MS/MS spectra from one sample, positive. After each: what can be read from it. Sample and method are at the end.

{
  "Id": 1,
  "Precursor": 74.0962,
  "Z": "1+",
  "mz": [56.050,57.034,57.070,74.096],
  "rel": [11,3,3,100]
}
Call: Tentative composition C4H12N+. RT 224 s.

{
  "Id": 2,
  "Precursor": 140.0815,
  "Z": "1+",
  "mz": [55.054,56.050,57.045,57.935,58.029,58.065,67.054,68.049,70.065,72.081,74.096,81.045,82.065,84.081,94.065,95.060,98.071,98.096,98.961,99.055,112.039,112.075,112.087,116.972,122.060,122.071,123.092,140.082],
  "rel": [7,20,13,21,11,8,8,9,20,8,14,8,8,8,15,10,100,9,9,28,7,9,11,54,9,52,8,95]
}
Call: C6H10N3O+; most likely C6H9N3O as [M+H]+. No structure assigned. (p = 0.83). RT 222 s.
Peak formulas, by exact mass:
m/z 55.054 C4H7+ loss of C2H3N3O
m/z 56.050 C3H6N+ loss of C3H4N2O
m/z 57.045 C2H5N2+ loss of C4H5NO
m/z 58.029 C2H4NO+ loss of C4H6N2
m/z 58.065 C3H8N+ loss of C3H2N2O
m/z 67.054 C5H7+ loss of CH3N3O
m/z 68.049 C4H6N+ loss of C2H4N2O
m/z 70.065 C4H8N+ loss of C2H2N2O
m/z 72.081 C4H10N+ loss of C2N2O
m/z 81.045 C4H5N2+ loss of C2H5NO
m/z 82.065 C5H8N+ loss of CH2N2O
m/z 84.081 C5H10N+ loss of CN2O
m/z 95.060 C5H7N2+ loss of CH3NO
m/z 98.071 C4H8N3+ loss of C2H2O
m/z 99.055 C4H7N2O+ loss of C2H3N
m/z 112.087 C5H10N3+ loss of CO
m/z 122.071 C6H8N3+ loss of H2O
m/z 140.082 precursor

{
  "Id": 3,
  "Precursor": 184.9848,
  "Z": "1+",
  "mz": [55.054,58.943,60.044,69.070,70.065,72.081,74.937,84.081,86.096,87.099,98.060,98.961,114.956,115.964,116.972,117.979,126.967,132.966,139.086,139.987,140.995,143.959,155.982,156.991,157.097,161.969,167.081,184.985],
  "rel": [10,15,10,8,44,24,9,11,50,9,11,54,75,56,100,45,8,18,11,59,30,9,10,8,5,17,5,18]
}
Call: Likely inorganic or metal-containing ion. (p = 0.80). RT 227 s.

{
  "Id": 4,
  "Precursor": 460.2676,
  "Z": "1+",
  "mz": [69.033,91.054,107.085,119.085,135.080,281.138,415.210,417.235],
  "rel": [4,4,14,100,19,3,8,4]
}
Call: Candidate ion formulas, none certain: C26H38NO6+, score 0.87. Assuming C26H38NO6+: main product ions: 415.210 C24H31O6+, 135.080 C9H11O+, 119.085 C9H11+, 107.085 C8H11+, 91.054 C7H7+, 69.033 C4H5O+. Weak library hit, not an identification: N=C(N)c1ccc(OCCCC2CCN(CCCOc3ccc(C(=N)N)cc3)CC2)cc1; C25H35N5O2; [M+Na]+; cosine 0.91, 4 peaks. RT 211 s.

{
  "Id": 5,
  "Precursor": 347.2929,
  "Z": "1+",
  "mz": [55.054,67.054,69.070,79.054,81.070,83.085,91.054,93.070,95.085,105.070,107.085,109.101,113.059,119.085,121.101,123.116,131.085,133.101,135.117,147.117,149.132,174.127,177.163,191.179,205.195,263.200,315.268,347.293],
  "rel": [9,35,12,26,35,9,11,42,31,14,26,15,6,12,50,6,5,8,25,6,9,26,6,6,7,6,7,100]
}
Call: Likely the lipid FA 23:4 (C23H38O2, [M+H]+). (p = 0.70). RT 212 s.
Peak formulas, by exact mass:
m/z 55.054 C4H7+
m/z 67.054 C5H7+
m/z 69.070 C5H9+
m/z 79.054 C6H7+
m/z 81.070 C6H9+
m/z 83.085 C6H11+
m/z 91.054 C7H7+
m/z 93.070 C7H9+
m/z 95.085 C7H11+
m/z 105.070 C8H9+
m/z 107.085 C8H11+
m/z 109.101 C8H13+
m/z 113.059 C6H9O2+
m/z 119.085 C9H11+
m/z 121.101 C9H13+
m/z 123.116 C9H15+
m/z 131.085 C10H11+
m/z 133.101 C10H13+
m/z 135.117 C10H15+
m/z 147.117 C11H15+
m/z 149.132 C11H17+
m/z 177.163 C13H21+
m/z 191.179 C14H23+
m/z 205.195 C15H25+
m/z 263.200 C17H27O2+ loss of C6H12
m/z 315.268 C22H35O+ loss of CH4O
m/z 347.293 precursor

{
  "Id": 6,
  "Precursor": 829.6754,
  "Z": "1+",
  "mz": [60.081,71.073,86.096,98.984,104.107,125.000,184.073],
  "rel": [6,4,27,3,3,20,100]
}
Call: Tentative composition C47H94N2O7P+. (p = 0.64). RT 217 s.
Peak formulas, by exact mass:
m/z 60.081 C3H10N+
m/z 86.096 C5H12N+
m/z 125.000 C2H6O4P+
m/z 184.073 C5H15NO4P+

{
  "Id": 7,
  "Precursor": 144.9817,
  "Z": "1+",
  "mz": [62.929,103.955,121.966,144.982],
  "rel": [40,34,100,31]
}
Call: Likely inorganic or metal-containing ion. (p = 0.80). RT 217 s.

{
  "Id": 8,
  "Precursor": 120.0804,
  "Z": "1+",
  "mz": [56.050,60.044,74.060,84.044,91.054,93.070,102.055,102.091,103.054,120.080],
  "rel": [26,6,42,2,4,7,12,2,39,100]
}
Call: Composition C8H10N+; not identified further. (p = 1.00). RT 219 s.
Peak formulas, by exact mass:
m/z 56.050 C3H6N+ loss of C5H4
m/z 91.054 C7H7+ loss of CH3N
m/z 93.070 C7H9+ loss of HCN
m/z 103.054 C8H7+ loss of NH3
m/z 120.080 precursor

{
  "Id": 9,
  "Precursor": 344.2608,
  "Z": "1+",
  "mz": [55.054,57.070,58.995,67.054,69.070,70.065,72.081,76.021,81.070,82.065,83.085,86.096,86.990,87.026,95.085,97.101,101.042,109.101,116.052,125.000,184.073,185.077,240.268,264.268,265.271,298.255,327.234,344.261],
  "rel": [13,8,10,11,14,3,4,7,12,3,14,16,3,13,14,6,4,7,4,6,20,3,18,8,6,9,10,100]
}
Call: Mass differences fit NH3 to 327.234, CH2O2 to 298.255. Fragments with one fitting formula: 109.101 C8H13+, 97.101 C7H13+, 95.085 C7H11+, 86.096 C5H12N+, 83.085 C6H11+, 82.065 C5H8N+, 81.070 C6H9+, 72.081 C4H10N+, 70.065 C4H8N+, 69.070 C5H9+, 67.054 C5H7+, 57.070 C4H9+, 55.054 C4H7+. Often a marker: 70.065 (proline immonium); isomers are possible. No formula scored well. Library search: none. RT 225 s.

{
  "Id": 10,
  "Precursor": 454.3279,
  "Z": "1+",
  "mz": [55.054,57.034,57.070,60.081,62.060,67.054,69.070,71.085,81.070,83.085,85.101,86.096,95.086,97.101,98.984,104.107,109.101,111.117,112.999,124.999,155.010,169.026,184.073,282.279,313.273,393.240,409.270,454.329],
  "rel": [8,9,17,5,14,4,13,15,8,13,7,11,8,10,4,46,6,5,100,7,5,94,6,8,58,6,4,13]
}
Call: Likely the lipid LPE O-17:0 (C22H48NO6P, [M+H]+). (p = 0.73). RT 225 s.
Peak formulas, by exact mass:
m/z 55.054 C4H7+
m/z 57.034 C3H5O+
m/z 57.070 C4H9+
m/z 60.081 C3H10N+
m/z 62.060 C2H8NO+
m/z 67.054 C5H7+
m/z 69.070 C5H9+
m/z 71.085 C5H11+
m/z 81.070 C6H9+
m/z 83.085 C6H11+
m/z 85.101 C6H13+
m/z 86.096 C5H12N+
m/z 95.086 C7H11+
m/z 97.101 C7H13+
m/z 104.107 C5H14NO+
m/z 109.101 C8H13+
m/z 111.117 C8H15+
m/z 112.999 CH6O4P+
m/z 124.999 C2H6O4P+
m/z 155.010 C3H8O5P+
m/z 169.026 C4H10O5P+
m/z 184.073 C5H15NO4P+
m/z 282.279 C18H36NO+
m/z 313.273 C19H37O3+
m/z 409.270 C20H42O6P+ loss of C2H7N
m/z 454.329 precursor

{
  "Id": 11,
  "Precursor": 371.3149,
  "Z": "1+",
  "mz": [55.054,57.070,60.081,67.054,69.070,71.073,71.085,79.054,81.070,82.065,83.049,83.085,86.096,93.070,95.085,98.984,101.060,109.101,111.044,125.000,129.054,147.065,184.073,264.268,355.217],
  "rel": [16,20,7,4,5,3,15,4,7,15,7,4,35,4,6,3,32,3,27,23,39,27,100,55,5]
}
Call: Fragments with one fitting formula: 147.065 C6H11O4+, 129.054 C6H9O3+, 111.044 C6H7O2+, 101.060 C5H9O2+, 95.085 C7H11+, 86.096 C5H12N+, 83.049 C5H7O+, 82.065 C5H8N+, 81.070 C6H9+, 71.085 C5H11+, 60.081 C3H10N+, 57.070 C4H9+, 55.054 C4H7+. No formula scored well. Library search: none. RT 214 s.

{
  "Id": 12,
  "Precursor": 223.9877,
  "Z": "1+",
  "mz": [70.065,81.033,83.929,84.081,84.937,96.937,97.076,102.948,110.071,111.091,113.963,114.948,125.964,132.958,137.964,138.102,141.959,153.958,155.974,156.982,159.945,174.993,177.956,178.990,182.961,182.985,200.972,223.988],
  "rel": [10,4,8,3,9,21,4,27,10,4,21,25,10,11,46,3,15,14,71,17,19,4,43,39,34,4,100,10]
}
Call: Likely inorganic or metal-containing ion. (p = 0.80). RT 229 s.

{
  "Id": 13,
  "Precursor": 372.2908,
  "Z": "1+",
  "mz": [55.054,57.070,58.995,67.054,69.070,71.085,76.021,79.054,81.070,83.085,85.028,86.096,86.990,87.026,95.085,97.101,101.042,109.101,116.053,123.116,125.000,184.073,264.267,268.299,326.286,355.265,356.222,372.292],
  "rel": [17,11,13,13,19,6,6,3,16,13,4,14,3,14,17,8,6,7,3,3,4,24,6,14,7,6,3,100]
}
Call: Mass differences fit NH3 to 355.265, CH2O2 to 326.286. Fragments with one fitting formula: 123.116 C9H15+, 109.101 C8H13+, 97.101 C7H13+, 95.085 C7H11+, 86.096 C5H12N+, 85.028 C4H5O2+, 83.085 C6H11+, 81.070 C6H9+, 79.054 C6H7+, 71.085 C5H11+, 69.070 C5H9+, 67.054 C5H7+, 57.070 C4H9+, 55.054 C4H7+. No formula scored well. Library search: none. RT 223 s.

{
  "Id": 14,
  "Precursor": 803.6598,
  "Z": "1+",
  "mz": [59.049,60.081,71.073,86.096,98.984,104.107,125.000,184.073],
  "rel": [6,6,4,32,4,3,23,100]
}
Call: Fragments with one fitting formula: 86.096 C5H12N+, 60.081 C3H10N+, 59.049 C3H7O+. No formula scored well. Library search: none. RT 218 s.

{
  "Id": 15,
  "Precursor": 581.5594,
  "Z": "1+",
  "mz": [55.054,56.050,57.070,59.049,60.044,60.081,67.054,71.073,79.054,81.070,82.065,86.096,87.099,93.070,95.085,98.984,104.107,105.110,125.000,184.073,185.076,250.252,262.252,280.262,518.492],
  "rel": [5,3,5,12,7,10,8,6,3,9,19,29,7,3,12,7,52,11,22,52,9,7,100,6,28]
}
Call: Fragments with one fitting formula: 104.107 C5H14NO+, 95.085 C7H11+, 86.096 C5H12N+, 82.065 C5H8N+, 81.070 C6H9+, 67.054 C5H7+, 60.081 C3H10N+, 60.044 C2H6NO+, 59.049 C3H7O+, 55.054 C4H7+. Often a marker: 104.107 (choline); isomers are possible. No formula scored well. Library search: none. RT 226 s.

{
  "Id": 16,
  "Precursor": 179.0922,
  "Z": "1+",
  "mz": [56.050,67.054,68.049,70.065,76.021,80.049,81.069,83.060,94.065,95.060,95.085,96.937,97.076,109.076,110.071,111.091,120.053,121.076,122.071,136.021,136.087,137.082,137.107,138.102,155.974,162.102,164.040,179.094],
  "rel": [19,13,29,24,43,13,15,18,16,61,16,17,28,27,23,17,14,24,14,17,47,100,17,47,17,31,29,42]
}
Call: Composition C8H11N4O+; not identified further. This scan alone may not settle the call. (p = 0.93). RT 225 s.
Candidates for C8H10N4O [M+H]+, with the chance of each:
5-methyl-3-[(5-methylpyrazol-1-yl)methyl]-1,2,4-oxadiazole, Cc1nc(Cn2nccc2C)no1: 17%
5-methyl-3-[(4-methylpyrazol-1-yl)methyl]-1,2,4-oxadiazole, Cc1cnn(Cc2noc(C)n2)c1: 5%
5-methyl-3-[(3-methylpyrazol-1-yl)methyl]-1,2,4-oxadiazole, Cc1ccn(Cc2noc(C)n2)n1: 4%
other: 74%
Peak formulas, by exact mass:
m/z 56.050 C3H6N+
m/z 67.054 C5H7+
m/z 68.049 C4H6N+
m/z 70.065 C4H8N+
m/z 80.049 C5H6N+ loss of C3H5N3O
m/z 81.069 C6H9+ loss of C2H2N4O
m/z 83.060 C4H7N2+ loss of C4H4N2O
m/z 94.065 C6H8N+ loss of C2H3N3O
m/z 95.060 C5H7N2+ loss of C3H4N2O
m/z 97.076 C5H9N2+ loss of C3H2N2O
m/z 109.076 C6H9N2+ loss of C2H2N2O
m/z 110.071 C5H8N3+ loss of C3H3NO
m/z 111.091 C6H11N2+ loss of C2N2O
m/z 121.076 C7H9N2+ loss of CH2N2O
m/z 122.071 C6H8N3+ loss of C2H3NO
m/z 136.087 C7H10N3+ loss of HNCO
m/z 137.082 C6H9N4+ loss of C2H2O
m/z 179.094 precursor

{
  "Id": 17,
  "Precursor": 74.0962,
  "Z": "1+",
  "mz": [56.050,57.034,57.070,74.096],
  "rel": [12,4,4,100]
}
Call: Tentative composition C4H12N+. RT 213 s.

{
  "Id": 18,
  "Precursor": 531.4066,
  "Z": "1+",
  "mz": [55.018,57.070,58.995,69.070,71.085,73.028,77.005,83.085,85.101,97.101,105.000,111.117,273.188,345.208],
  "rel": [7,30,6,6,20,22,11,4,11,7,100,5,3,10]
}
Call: Likely CCCCCCCCCCCCOC(=O)CCSCCC(=O)OCCCCCCC(O)CCCCC or a close isomer (C30H58O5S, [M+H]+). Class: Carboxylic acids and derivatives. (p = 0.87). RT 222 s.
Candidates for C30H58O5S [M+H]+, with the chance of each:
Didodecyl 3,3'-sulphinylbispropionate, CCCCCCCCCCCCOC(=O)CC[S+]([O-])CCC(=O)OCCCCCCCCCCCC: 30%
CCCCCCCCCCCCOC(=O)CCSCCC(=O)OCCCCCCC(O)CCCCC: 5%
CCCCCCCCCCCCOC(=O)CCSCC(O)C(=O)OCCCCCCCCCCCC: 4%
CC(C)CCCCCCCCCOC(=O)CC[S+]([O-])CCC(=O)OCCCCCCCCCC(C)C (in silico): 3%
CCCCCCCCCCCCOC(=O)CCSCCC(=O)OCCCCCCCCCCCCO (in silico): 3%
other: 55%
Peak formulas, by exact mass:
m/z 55.018 C3H3O+
m/z 57.070 C4H9+
m/z 58.995 C2H3S+
m/z 69.070 C5H9+
m/z 71.085 C5H11+
m/z 73.028 C3H5O2+
m/z 77.005 C2H5OS+
m/z 85.101 C6H13+
m/z 97.101 C7H13+
m/z 105.000 C3H5O2S+
m/z 111.117 C8H15+
m/z 345.208 C18H33O4S+

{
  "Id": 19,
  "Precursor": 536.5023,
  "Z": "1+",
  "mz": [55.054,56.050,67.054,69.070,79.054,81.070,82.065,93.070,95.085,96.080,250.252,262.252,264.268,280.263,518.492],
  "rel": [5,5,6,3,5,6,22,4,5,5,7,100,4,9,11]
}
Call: A weak lead: Cer 34:2;O2, C34H65NO3, [M+H]+. (p = 0.51). RT 224 s.
Peak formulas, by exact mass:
m/z 55.054 C4H7+
m/z 56.050 C3H6N+
m/z 67.054 C5H7+
m/z 79.054 C6H7+
m/z 81.070 C6H9+
m/z 82.065 C5H8N+
m/z 93.070 C7H9+
m/z 95.085 C7H11+
m/z 96.080 C6H10N+
m/z 250.252 C17H32N+
m/z 262.252 C18H32N+
m/z 280.263 C18H34NO+
m/z 518.492 C34H64NO2+ loss of H2O

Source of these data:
Sample origin: Mus musculus
Acquired on: Q Exactive
Health: uninfected
Time: 12 days
Stomach position: left
Material: stomach tissue
Method: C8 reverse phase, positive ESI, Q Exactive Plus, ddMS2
Project: Mice GIMap Stomach Positive
MassIVE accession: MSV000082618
